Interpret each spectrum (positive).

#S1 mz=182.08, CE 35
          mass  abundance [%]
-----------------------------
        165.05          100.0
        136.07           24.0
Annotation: Tentative composition C9H12NO3+. Elutes at 12.1 min.

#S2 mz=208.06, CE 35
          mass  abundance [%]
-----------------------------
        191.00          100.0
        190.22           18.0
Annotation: Tentative composition C10H11ClN3+. A better scan would help confirm this. Elutes at 12.1 min.

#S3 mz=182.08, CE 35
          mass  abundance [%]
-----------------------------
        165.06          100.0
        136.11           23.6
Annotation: Ion formula C9H12NO3+; adduct and structure open. A better scan would help confirm this. Elutes at 12.1 min.

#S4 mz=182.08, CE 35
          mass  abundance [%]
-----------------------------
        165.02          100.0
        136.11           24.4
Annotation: Ion formula C9H12NO3+; adduct and structure open. A better scan would help confirm this. Elutes at 12.1 min.

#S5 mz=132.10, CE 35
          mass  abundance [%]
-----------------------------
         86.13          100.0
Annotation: Tentative composition C6H14NO2+. A better scan would help confirm this. Elutes at 12.4 min.

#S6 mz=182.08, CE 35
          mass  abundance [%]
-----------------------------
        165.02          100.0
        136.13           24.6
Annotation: Ion formula C9H12NO3+; adduct and structure open. A better scan would help confirm this. Elutes at 12.4 min.

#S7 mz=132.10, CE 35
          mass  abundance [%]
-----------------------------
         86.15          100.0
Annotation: Tentative composition C6H14NO2+. The spectrum may be mixed. Elutes at 12.4 min.

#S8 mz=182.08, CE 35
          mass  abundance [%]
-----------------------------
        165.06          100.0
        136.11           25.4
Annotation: Tentative composition C9H12NO3+. Elutes at 12.4 min.

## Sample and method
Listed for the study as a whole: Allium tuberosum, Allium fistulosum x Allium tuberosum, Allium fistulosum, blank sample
Instrument: LTQ-FT (Thermo Fisher Scientific)
Sample: organism: Allium fistulosum; tissue: leaf; cultivar: Nissatonegi
Project: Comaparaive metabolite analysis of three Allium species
